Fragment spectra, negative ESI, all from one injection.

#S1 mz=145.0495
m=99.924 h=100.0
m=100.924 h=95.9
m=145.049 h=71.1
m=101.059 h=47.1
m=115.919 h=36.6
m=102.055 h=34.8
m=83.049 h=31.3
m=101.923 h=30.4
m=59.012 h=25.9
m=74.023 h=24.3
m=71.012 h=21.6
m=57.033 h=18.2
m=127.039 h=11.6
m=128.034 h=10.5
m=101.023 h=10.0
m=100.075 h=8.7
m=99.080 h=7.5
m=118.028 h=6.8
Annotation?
Mass differences fit CO2 to 101.059. By mass alone: 101.023 C4H5O3-, 74.023 C2H4NO2-, 71.012 C3H3O2-, 59.012 C2H3O2-, 57.033 C3H5O-. No confident formula. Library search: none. The spectrum may be mixed. It comes off at 7.7 min. CE 30.

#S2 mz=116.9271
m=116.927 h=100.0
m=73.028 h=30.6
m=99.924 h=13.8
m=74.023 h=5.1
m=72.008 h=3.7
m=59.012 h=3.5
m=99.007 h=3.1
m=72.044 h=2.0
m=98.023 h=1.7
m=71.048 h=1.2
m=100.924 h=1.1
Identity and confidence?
No confident formula. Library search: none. It comes off at 7.8 min. CE 30.

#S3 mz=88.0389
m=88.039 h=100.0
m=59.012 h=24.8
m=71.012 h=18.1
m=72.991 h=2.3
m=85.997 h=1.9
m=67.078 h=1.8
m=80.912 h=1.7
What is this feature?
Mass differences fit NH3 to 71.012. By mass alone: 71.012 C3H3O2-, 59.012 C2H3O2-. No confident formula. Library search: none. It comes off at 7.7 min. CE 30.

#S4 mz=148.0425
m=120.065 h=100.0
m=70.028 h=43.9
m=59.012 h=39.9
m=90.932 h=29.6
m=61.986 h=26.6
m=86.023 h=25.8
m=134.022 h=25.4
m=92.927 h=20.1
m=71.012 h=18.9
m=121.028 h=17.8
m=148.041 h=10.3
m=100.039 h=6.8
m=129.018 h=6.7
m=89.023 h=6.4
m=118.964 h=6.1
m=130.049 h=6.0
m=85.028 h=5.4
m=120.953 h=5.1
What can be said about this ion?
By mass alone: 86.023 C3H4NO2-, 71.012 C3H3O2-, 70.028 C3H4NO-, 59.012 C2H3O2-. No confident formula. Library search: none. The spectrum may be mixed. It comes off at 7.6 min. CE 30.

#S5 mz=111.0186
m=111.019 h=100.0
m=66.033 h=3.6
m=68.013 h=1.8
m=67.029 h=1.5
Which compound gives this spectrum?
C4H3N2O2-; most likely C4H4N2O2 as [M-H]-. No structure assigned. It comes off at 7.9 min. CE 30.

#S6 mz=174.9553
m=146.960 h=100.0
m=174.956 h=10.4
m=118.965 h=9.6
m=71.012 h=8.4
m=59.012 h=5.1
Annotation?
Reads as inorganic or metal-containing ion. It comes off at 7.8 min. CE 30.

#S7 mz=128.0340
m=128.034 h=100.0 [C5H6NO3- precursor]
m=85.028 h=3.9 [C4H5O2-]
m=82.028 h=1.8 [C4H4NO-]
m=101.023 h=1.5 [C4H5O3-]
m=84.044 h=1.4 [C4H6NO-]
m=57.033 h=0.5 [C3H5O-]
Best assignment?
Ion formula probably C5H6NO3-. This scan alone may not settle the call. It comes off at 7.8 min. CE 30.

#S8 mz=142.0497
m=142.050 h=100.0 [C6H8NO3- precursor]
m=97.930 h=20.6
m=98.023 h=10.7 [C4H4NO2-]
m=100.039 h=8.0 [C4H6NO2-]
m=71.012 h=7.4 [C3H3O2-]
m=98.060 h=4.3 [C5H8NO-]
m=114.055 h=3.7 [C5H8NO2-]
m=99.043 h=2.5 [C5H7O2-]
m=69.033 h=2.4 [C4H5O-]
m=97.028 h=2.1 [C5H5O2-]
m=112.062 h=2.0
Best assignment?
Ion formula probably C6H8NO3-. It comes off at 7.7 min. CE 30.

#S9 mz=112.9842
m=68.994 h=100.0 [CF3-]
m=85.028 h=5.3
m=112.984 h=5.3 [C2F3O2- precursor]
m=69.033 h=4.4
What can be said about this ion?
Likely Trifluoroacetic acid, O=C(O)C(F)(F)F (C2HF3O2, [M-H]-). It comes off at 7.7 min. CE 30.
Possible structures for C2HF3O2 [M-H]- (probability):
Trifluoroacetic acid, O=C(O)C(F)(F)F: 0.82
not listed: 0.18

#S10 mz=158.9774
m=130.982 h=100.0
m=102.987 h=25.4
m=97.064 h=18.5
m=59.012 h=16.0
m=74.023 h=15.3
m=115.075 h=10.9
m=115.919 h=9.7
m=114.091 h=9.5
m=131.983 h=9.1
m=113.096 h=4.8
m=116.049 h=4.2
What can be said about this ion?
Probably not a sample metabolite as such: magnesium adduct ion, MgC3H3O6-. This scan alone may not settle the call. The spectrum may be mixed. It comes off at 7.8 min. CE 30.

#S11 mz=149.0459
m=149.046 h=100.0 [C6H5N4O- precursor]
m=106.003 h=38.6 [C4N3O-]
m=134.022 h=9.7
m=121.028 h=8.5
m=120.065 h=7.6
m=90.932 h=5.9
m=70.028 h=5.1
m=121.998 h=5.1
m=92.927 h=4.7
m=59.012 h=4.3
m=71.012 h=2.2
m=133.014 h=2.2
m=120.953 h=1.9
m=89.022 h=1.3
m=97.987 h=1.2
Best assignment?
Ion formula probably C6H5N4O-. It comes off at 7.8 min. CE 30.

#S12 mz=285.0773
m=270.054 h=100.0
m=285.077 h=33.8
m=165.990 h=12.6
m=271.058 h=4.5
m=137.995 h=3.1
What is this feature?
Probably not a sample metabolite as such: iron adduct ion, FeC13H20NONa-. It comes off at 7.9 min. CE 30.

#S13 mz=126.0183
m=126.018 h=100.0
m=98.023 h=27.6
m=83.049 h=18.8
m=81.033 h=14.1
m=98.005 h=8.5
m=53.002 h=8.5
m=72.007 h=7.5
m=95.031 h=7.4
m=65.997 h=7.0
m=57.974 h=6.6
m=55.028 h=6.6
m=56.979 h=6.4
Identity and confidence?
The ion is C5H4NO3-. The spectrum may be mixed. It comes off at 7.9 min. CE 30.

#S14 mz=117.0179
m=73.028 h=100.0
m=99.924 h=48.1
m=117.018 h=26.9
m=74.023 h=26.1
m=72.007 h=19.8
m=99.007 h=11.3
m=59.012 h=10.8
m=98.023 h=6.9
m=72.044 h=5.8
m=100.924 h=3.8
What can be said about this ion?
Mass differences fit CO2 to 73.028. By mass alone: 73.028 C3H5O2-, 72.007 C2H2NO2-, 59.012 C2H3O2-. No confident formula. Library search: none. The spectrum may be mixed. It comes off at 7.9 min. CE 30.

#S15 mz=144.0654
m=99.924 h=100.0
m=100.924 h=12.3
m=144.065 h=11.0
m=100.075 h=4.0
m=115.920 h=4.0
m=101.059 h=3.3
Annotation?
The ion is C6H10NO3-. Some main peaks are unassigned, so the spectrum may be mixed. The spectrum may be mixed. It comes off at 7.7 min. CE 30.

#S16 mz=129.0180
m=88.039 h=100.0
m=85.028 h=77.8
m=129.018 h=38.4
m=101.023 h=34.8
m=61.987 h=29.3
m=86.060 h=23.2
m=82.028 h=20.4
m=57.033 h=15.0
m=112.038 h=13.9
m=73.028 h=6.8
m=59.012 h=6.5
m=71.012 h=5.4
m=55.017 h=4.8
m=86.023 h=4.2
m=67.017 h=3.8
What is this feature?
Ion formula probably C5H5O4-. Possibly formed in the source. The spectrum may be mixed. It comes off at 7.6 min. CE 30.

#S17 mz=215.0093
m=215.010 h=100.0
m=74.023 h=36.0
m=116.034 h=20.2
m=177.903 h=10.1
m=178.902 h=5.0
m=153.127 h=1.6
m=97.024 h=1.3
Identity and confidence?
Reads as inorganic or metal-containing ion. This scan alone may not settle the call. It comes off at 7.7 min. CE 30.

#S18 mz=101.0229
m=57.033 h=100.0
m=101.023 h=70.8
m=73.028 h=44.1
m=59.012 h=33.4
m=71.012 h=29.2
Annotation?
Mass differences fit CO to 73.028, CH2O to 71.012, C2H2O to 59.012, CO2 to 57.033. By mass alone: 73.028 C3H5O2-, 71.012 C3H3O2-, 59.012 C2H3O2-, 57.033 C3H5O-. No confident formula. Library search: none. It comes off at 7.9 min. CE 30.

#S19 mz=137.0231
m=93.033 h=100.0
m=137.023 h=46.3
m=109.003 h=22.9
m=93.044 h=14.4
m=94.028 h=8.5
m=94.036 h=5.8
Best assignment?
Mass differences fit CO2 to 93.033. Candidate ion formulas, none certain: C7H5O3- 0.88. Top candidate: [M-H]- of C7H6O3. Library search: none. The spectrum may be mixed. It comes off at 7.6 min. CE 30.

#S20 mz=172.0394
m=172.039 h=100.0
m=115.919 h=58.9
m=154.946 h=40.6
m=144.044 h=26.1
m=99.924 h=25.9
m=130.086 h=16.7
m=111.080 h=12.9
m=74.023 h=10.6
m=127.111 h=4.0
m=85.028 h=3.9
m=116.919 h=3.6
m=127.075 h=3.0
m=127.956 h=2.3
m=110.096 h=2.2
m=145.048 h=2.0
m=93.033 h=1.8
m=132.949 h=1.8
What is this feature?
Ion formula probably C10H6NO2-. The spectrum may be mixed. It comes off at 7.7 min. CE 30.

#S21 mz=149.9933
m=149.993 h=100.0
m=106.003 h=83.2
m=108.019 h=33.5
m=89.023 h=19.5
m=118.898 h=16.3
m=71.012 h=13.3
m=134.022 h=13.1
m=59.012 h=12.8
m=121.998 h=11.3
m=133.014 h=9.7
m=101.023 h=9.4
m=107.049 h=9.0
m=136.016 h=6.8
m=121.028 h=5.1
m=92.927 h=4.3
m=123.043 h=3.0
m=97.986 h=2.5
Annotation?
Mass differences fit CO to 121.998, CO2 to 106.003. By mass alone: 89.023 C3H5O3-, 71.012 C3H3O2-, 59.012 C2H3O2-. No confident formula. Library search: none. It comes off at 7.7 min. CE 30.

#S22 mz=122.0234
m=122.023 h=100.0 [C6H4NO2- precursor]
m=94.028 h=45.5 [C5H4NO-]
m=95.012 h=5.3 [C5H3O2-]
m=66.033 h=3.0 [C4H4N-]
m=61.987 h=2.8
What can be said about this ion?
C6H4NO2-; most likely C6H5NO2 as [M-H]-. No structure assigned. It comes off at 7.8 min. CE 30.

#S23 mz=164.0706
m=147.044 h=100.0 [C9H7O2-]
m=164.071 h=78.1 [C9H10NO2- precursor]
m=75.007 h=66.9
m=72.007 h=25.3 [C2H2NO2-]
m=147.029 h=23.4
m=121.028 h=18.9 [C7H5O2-]
m=129.018 h=17.2
m=120.044 h=13.7 [C7H6NO-]
m=59.012 h=11.3 [C2H3O2-]
m=119.049 h=10.5 [C8H7O-]
m=136.931 h=7.2
m=89.022 h=6.6
m=121.064 h=6.4 [C8H9O-]
m=85.028 h=6.1 [C4H5O2-]
m=148.047 h=5.8
m=71.012 h=5.3 [C3H3O2-]
m=101.023 h=3.4
m=93.033 h=3.2
Which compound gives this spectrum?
Tentatively Phenylalanine, NC(Cc1ccccc1)C(=O)O (C9H11NO2, [M-H]-). It comes off at 7.6 min. CE 30.
Possible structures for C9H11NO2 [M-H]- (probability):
Phenylalanine, NC(Cc1ccccc1)C(=O)O: 0.53
not listed: 0.47

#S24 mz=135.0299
m=135.030 h=100.0 [C5H3N4O- precursor]
m=92.024 h=39.0 [C4H2N3-]
m=99.924 h=2.2
m=107.035 h=1.5
m=93.027 h=1.4
Best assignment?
The ion is C5H3N4O-. Class: Imidazopyrimidines. This scan alone may not settle the call. It comes off at 7.6 min. CE 30.

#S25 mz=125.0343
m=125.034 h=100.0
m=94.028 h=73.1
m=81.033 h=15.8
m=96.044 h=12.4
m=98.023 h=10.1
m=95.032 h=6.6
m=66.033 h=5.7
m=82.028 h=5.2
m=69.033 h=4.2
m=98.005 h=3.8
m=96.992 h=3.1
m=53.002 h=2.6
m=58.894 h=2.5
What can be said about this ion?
C5H5N2O2-; most likely C5H6N2O2 as [M-H]-. No structure assigned. It comes off at 7.9 min. CE 30.

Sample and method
Organism or sample type: Mus musculus
Mass spectrometer: Thermo Q Exactive Orbitrap
Time: day 21 after surgery
Material: kidney
Treatment: unilateral ischemia-reperfusion (UIR)
Strain: C57BL/6
Method: negative mode
Project: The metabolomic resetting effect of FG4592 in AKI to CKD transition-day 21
